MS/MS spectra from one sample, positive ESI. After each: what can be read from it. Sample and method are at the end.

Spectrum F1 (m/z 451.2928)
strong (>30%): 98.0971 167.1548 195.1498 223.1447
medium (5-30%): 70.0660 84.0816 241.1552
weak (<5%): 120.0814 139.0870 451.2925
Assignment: Ion formula probably C23H39N4O5+. Retention time: 10.7 min.
Peak formulas, by exact mass: m/z 70.0660 C4H8N+ | m/z 84.0816 C5H10N+ | m/z 98.0971 C6H12N+ | m/z 167.1548 C10H19N2+ | m/z 195.1498 C11H19N2O+ | m/z 223.1447 C12H19N2O2+ | m/z 241.1552 C12H21N2O3+ | m/z 451.2925 precursor

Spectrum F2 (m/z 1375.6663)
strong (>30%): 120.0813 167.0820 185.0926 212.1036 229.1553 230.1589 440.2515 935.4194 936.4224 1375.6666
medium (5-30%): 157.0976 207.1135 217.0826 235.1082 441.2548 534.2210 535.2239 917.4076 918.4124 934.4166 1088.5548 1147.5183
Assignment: Fragments with one fitting formula: 167.0820 C8H11N2O2+, 157.0976 C7H13N2O2+, 120.0813 C8H10N+. Possible markers: 120.0813 (phenylalanine immonium). Retention time: 10.8 min.

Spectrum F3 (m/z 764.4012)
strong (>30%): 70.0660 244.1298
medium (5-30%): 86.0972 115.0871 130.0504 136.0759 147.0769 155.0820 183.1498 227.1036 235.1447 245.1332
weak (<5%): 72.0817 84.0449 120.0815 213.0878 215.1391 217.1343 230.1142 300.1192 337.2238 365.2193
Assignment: Ion formula probably C39H54N7O9+. This ion alone may not settle the call. Retention time: 10.7 min.
Peak formulas, by exact mass: m/z 70.0660 C4H8N+ | m/z 86.0972 C5H12N+ | m/z 115.0871 C5H11N2O+ | m/z 130.0504 C5H8NO3+ | m/z 136.0759 C8H10NO+ | m/z 147.0769 C5H11N2O3+ | m/z 155.0820 C7H11N2O2+ | m/z 183.1498 C10H19N2O+ | m/z 227.1036 C10H15N2O4+ | m/z 235.1447 C13H19N2O2+ | m/z 244.1298 C10H18N3O4+

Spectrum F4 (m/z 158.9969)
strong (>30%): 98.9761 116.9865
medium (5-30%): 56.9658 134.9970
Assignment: Likely inorganic or metal-containing ion. Retention time: 10.7 min.

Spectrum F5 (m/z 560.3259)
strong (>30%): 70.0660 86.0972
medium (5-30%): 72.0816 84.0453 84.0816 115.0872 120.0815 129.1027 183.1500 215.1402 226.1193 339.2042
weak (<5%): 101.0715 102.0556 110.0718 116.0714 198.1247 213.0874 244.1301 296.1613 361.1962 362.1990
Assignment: Fragments with one fitting formula: 129.1027 C6H13N2O+, 120.0815 C8H10N+, 115.0872 C5H11N2O+, 86.0972 C5H12N+, 84.0816 C5H10N+. Possible markers: 86.0972 (leucine or isoleucine immonium), 84.0816 (lysine or pipecolate immonium). Retention time: 10.7 min.

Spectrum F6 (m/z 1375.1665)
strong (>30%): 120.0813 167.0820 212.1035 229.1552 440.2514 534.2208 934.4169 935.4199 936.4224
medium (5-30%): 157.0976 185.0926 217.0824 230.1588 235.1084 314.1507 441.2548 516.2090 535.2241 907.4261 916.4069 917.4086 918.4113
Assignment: Fragments with one fitting formula: 167.0820 C8H11N2O2+, 157.0976 C7H13N2O2+, 120.0813 C8H10N+. Possible markers: 120.0813 (phenylalanine immonium). Retention time: 10.8 min.

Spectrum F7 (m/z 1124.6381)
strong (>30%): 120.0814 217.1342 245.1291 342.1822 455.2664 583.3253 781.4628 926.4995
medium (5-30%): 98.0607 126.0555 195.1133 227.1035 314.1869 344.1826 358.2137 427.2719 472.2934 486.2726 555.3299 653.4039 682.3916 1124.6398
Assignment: Fragments with one fitting formula: 126.0555 C6H8NO2+, 120.0814 C8H10N+, 98.0607 C5H8NO+. Possible markers: 120.0814 (phenylalanine immonium). Retention time: 10.7 min.

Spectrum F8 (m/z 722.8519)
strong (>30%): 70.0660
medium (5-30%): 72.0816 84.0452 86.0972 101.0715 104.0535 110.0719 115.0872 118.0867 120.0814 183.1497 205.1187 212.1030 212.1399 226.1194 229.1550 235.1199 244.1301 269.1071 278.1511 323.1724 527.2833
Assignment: Fragments with one fitting formula: 120.0814 C8H10N+, 118.0867 C5H12NO2+, 115.0872 C5H11N2O+, 110.0719 C5H8N3+, 101.0715 C4H9N2O+. Possible markers: 120.0814 (phenylalanine immonium). Retention time: 10.7 min.

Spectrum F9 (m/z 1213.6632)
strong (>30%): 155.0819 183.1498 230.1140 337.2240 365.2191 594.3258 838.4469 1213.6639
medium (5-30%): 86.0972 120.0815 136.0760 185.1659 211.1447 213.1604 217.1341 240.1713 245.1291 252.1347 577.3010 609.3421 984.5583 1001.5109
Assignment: The ion is C61H89N12O14+. Retention time: 10.8 min.
Peak formulas, by exact mass: m/z 86.0972 C5H12N+ | m/z 120.0815 C8H10N+ | m/z 136.0760 C8H10NO+ | m/z 155.0819 C7H11N2O2+ | m/z 183.1498 C10H19N2O+ | m/z 185.1659 C10H21N2O+ | m/z 211.1447 C11H19N2O2+ | m/z 213.1604 C11H21N2O2+ | m/z 217.1341 C13H17N2O+ | m/z 230.1140 C9H16N3O4+ | m/z 240.1713 C12H22N3O2+ | m/z 245.1291 C14H17N2O2+ | m/z 252.1347 C12H18N3O3+ | m/z 1213.6639 precursor

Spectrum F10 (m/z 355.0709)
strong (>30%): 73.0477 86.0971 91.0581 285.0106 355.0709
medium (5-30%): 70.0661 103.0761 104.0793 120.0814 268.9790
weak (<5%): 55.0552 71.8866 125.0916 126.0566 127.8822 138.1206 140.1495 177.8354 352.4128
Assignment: Likely siloxane background ion. Retention time: 10.7 min.

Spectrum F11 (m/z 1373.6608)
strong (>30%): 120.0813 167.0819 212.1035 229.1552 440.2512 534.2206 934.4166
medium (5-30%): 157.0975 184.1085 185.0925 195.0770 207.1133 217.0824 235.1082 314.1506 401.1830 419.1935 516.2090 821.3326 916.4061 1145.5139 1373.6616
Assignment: Fragments with one fitting formula: 167.0819 C8H11N2O2+, 157.0975 C7H13N2O2+, 120.0813 C8H10N+. Possible markers: 120.0813 (phenylalanine immonium). Retention time: 10.8 min.

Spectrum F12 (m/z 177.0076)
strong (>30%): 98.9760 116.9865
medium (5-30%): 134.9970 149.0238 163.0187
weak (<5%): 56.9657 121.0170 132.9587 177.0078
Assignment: Probably not a sample metabolite as such: calcium adduct ion, CaC4H9O5+. Retention time: 10.8 min.

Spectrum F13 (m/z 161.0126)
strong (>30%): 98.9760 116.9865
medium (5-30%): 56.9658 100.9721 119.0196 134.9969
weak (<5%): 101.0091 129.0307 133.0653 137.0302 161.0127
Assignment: Probably not a sample metabolite as such: magnesium adduct ion, MgC4H9O3S+. Retention time: 10.7 min.

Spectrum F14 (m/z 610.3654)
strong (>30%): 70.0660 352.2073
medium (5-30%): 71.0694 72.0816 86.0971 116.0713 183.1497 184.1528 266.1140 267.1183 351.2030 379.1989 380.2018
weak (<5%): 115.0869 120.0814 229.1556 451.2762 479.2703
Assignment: Ion formula probably C29H49N6O8+. The selected precursor is its M+1 isotope peak. Retention time: 10.8 min.

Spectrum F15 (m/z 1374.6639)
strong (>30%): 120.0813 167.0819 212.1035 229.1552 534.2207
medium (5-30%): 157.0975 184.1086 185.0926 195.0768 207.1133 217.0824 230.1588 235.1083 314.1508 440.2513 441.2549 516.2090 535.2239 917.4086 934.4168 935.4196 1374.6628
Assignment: Fragments with one fitting formula: 167.0819 C8H11N2O2+, 157.0975 C7H13N2O2+, 120.0813 C8H10N+. Possible markers: 120.0813 (phenylalanine immonium). Retention time: 10.8 min.

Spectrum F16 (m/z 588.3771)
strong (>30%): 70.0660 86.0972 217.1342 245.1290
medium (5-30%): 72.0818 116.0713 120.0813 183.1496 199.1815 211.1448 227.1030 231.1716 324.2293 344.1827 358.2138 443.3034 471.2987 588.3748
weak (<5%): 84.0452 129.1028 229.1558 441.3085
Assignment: [M+H]+ of C31H49N5O6; a weak lead is CCC(C)C(NC(=O)C1CCCN1C(=O)C(N)Cc1ccccc1)C(=O)NC(CC(C)C)C(=O)NC(C(=O)O)C(C)C or something close to it. Retention time: 10.7 min.
Ranked candidates for C31H49N5O6 [M+H]+: CCC(C)C(NC(=O)C(NC(=O)C1CCCN1C(=O)C(N)Cc1ccccc1)C(C)CC)C(=O)NC(C(=O)O)C(C)C (30%) | CCC(C)C(NC(=O)C1CCCN1C(=O)C(N)Cc1ccccc1)C(=O)NC(CC(C)C)C(=O)NC(C(=O)O)C(C)C (8%) | other (62%)
Peak formulas, by exact mass: m/z 70.0660 C4H8N+ | m/z 72.0818 C4H10N+ | m/z 86.0972 C5H12N+ | m/z 116.0713 C5H10NO2+ | m/z 120.0813 C8H10N+ | m/z 183.1496 C10H19N2O+ | m/z 199.1815 C11H23N2O+ | m/z 211.1448 C11H19N2O2+ | m/z 217.1342 C13H17N2O+ | m/z 227.1030 C10H15N2O4+ | m/z 231.1716 C11H23N2O3+ | m/z 245.1290 C14H17N2O2+ | m/z 324.2293 C17H30N3O3+ | m/z 344.1827 C15H26N3O6+ | m/z 358.2138 C20H28N3O3+ | m/z 443.3034 C25H39N4O3+ | m/z 471.2987 C26H39N4O4+ | m/z 588.3748 precursor

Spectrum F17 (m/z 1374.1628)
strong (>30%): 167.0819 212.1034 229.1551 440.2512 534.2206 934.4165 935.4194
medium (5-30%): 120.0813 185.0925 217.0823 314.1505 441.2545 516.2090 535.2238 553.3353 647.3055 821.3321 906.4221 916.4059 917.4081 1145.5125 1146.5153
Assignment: Fragments with one fitting formula: 167.0819 C8H11N2O2+, 120.0813 C8H10N+. Possible markers: 120.0813 (phenylalanine immonium). Retention time: 10.8 min.

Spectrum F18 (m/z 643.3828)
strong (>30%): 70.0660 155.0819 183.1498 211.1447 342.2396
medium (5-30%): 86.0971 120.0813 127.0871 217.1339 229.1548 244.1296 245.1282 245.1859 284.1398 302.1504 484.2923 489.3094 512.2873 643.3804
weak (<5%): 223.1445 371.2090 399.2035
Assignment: [M+H]+ of C33H50N6O7; a weak lead is CCC(C)C(NC(=O)C1CCCN1C(=O)C(Cc1ccccc1)NC(=O)C1CCCN1C(=O)CN)C(=O)NC(CC(C)C)C(=O)O or something close to it. Retention time: 10.7 min.
Ranked candidates for C33H50N6O7 [M+H]+: CCC(C)C(NC(=O)C(NC(=O)C1CCCN1C(=O)C(Cc1ccccc1)NC(=O)C1CCCN1C(=O)CN)C(C)CC)C(=O)O (20%) | CCC(C)C(NC(=O)C1CCCN1C(=O)C(Cc1ccccc1)NC(=O)C1CCCN1C(=O)CN)C(=O)NC(CC(C)C)C(=O)O (8%) | other (72%)
Peak formulas, by exact mass: m/z 70.0660 C4H8N+ | m/z 86.0971 C5H12N+ | m/z 120.0813 C8H10N+ | m/z 127.0871 C6H11N2O+ | m/z 155.0819 C7H11N2O2+ | m/z 183.1498 C10H19N2O+ | m/z 211.1447 C11H19N2O2+ | m/z 217.1339 C13H17N2O+ | m/z 229.1548 C11H21N2O3+ | m/z 244.1296 C10H18N3O4+ | m/z 245.1859 C12H25N2O3+ | m/z 284.1398 C16H18N3O2+ | m/z 302.1504 C16H20N3O3+ | m/z 342.2396 C17H32N3O4+ | m/z 371.2090 C20H27N4O3+ | m/z 399.2035 C21H27N4O4+ | m/z 484.2923 C26H38N5O4+ | m/z 489.3094 C26H41N4O5+ | m/z 512.2873 C27H38N5O5+ | m/z 643.3804 precursor

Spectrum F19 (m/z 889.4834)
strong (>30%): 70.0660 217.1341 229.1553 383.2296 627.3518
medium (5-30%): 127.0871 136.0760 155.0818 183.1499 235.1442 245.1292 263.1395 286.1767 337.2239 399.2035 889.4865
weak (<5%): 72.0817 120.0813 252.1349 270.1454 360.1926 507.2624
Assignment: [M+H]+ of C46H64N8O10; a weak lead is CCC(C)C(NC(=O)C1CCCN1C(=O)CNC(=O)C1CCCN1C(=O)C(Cc1ccccc1)NC(=O)C1CCCN1C(=O)C(Cc1ccc(O)cc1)NC(=O)C(N)C(C)C)C(=O)O or something close to it. Class: Carboxylic acids and derivatives. Retention time: 10.7 min.
Ranked candidates for C46H64N8O10 [M+H]+: CCC(C)C(NC(=O)C1CCCN1C(=O)CNC(=O)C1CCCN1C(=O)C(Cc1ccccc1)NC(=O)C1CCCN1C(=O)C(Cc1ccc(O)cc1)NC(=O)C(N)C(C)C)C(=O)O (23%) | CCC(C)C(NC(=O)C1CCCN1C(=O)CNC(=O)C1CCCN1C(=O)C(Cc1ccccc1)NC(=O)C1CCCN1C(=O)C(NC(=O)C(N)Cc1ccc(O)cc1)C(C)C)C(=O)O (in silico) (3%) | other (74%)
Peak formulas, by exact mass: m/z 70.0660 C4H8N+ | m/z 127.0871 C6H11N2O+ | m/z 136.0760 C8H10NO+ | m/z 155.0818 C7H11N2O2+ | m/z 183.1499 C10H19N2O+ | m/z 217.1341 C13H17N2O+ | m/z 229.1553 C11H21N2O3+ | m/z 235.1442 C13H19N2O2+ | m/z 245.1292 C14H17N2O2+ | m/z 263.1395 C14H19N2O3+ | m/z 286.1767 C13H24N3O4+ | m/z 627.3518 C32H47N6O7+ | m/z 889.4865 precursor

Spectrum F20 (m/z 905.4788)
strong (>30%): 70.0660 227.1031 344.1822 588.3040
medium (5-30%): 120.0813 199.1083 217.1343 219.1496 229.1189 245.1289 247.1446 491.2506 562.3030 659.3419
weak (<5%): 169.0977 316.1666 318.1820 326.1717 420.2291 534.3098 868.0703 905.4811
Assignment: [M+H]+ of C46H64N8O11; a weak lead is CC(NC(=O)C(NC(=O)C(N)Cc1ccccc1)C(C)C)C(=O)N1CCCC1C(=O)NC(Cc1ccccc1)C(=O)N1CCCC1C(=O)NC(CCC(=O)O)C(=O)NC(C(=O)O)C(C)C or something close to it. Class: Carboxylic acids and derivatives. Retention time: 10.8 min.
Ranked candidates for C46H64N8O11 [M+H]+: CC(NC(=O)C(NC(=O)C(N)Cc1ccccc1)C(C)C)C(=O)N1CCCC1C(=O)NC(Cc1ccccc1)C(=O)N1CCCC1C(=O)NC(CCC(=O)O)C(=O)NC(C(=O)O)C(C)C (46%) | other (54%)
Peak formulas, by exact mass: m/z 70.0660 C4H8N+ | m/z 120.0813 C8H10N+ | m/z 169.0977 C8H13N2O2+ | m/z 199.1083 C9H15N2O3+ | m/z 217.1343 C13H17N2O+ | m/z 219.1496 C13H19N2O+ | m/z 227.1031 C10H15N2O4+ | m/z 229.1189 C10H17N2O4+ | m/z 245.1289 C14H17N2O2+ | m/z 247.1446 C14H19N2O2+ | m/z 344.1822 C15H26N3O6+ | m/z 588.3040 C29H42N5O8+ | m/z 659.3419 C32H47N6O9+ | m/z 905.4811 precursor

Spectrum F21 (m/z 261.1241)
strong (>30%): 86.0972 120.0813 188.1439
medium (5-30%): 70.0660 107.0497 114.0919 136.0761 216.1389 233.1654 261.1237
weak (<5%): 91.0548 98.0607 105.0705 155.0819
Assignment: [M+H]+ of C14H16N2O3; a weak lead is cyclo(tyrosyl-prolyl), O=C1NC(Cc2ccc(O)cc2)C(=O)N2CCCC12 or something close to it. Class: Carboxylic acids and derivatives. Retention time: 10.7 min.
Ranked candidates for C14H16N2O3 [M+H]+: cyclo(tyrosyl-prolyl), O=C1NC(Cc2ccc(O)cc2)C(=O)N2CCCC12 (67%) | cyclo(-L-Phe-D-6-Hyp), O=C1C(Cc2ccccc2)N=C(O)C2(O)CCCN12 (17%) | cyclo(Phe-4-Hyp), O=C1C(Cc2ccccc2)N=C(O)C2CC(O)CN12 (5%) | O=C1NC2CCCN(C2=O)C1Cc1ccc(O)cc1 (4%) | 3S-hydroxylcyclo(S-Pro-S-Phe), O=C1NC(Cc2ccccc2)C(=O)N2C(O)CCC12 (4%) | other (3%)
Peak formulas, by exact mass: m/z 70.0660 C4H8N+ | m/z 86.0972 C5H12N+ | m/z 107.0497 C7H7O+ | m/z 114.0919 C6H12NO+ | m/z 120.0813 C8H10N+ | m/z 136.0761 C8H10NO+ | m/z 261.1237 precursor

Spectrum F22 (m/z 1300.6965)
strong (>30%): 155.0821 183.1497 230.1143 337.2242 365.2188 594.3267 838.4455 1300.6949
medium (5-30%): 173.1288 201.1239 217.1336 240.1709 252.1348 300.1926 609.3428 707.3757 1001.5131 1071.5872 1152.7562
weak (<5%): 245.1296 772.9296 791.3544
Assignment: Ion formula probably C64H94N13O16+. Retention time: 10.7 min.
Peak formulas, by exact mass: m/z 155.0821 C7H11N2O2+ | m/z 173.1288 C8H17N2O2+ | m/z 183.1497 C10H19N2O+ | m/z 201.1239 C9H17N2O3+ | m/z 217.1336 C13H17N2O+ | m/z 230.1143 C9H16N3O4+ | m/z 240.1709 C12H22N3O2+ | m/z 245.1296 C14H17N2O2+ | m/z 252.1348 C12H18N3O3+ | m/z 300.1926 C14H26N3O4+ | m/z 1300.6949 precursor

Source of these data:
Species: Pseudomonas fluorescens
Instrument: Q Exactive
Preparation in this study: Strains cultured, extracted and analyzed by LC-MS/MS on a Q Exactive.
Strain: XD-MeHg-B2
Data set: Tiny Earth JGI strains Batch 1
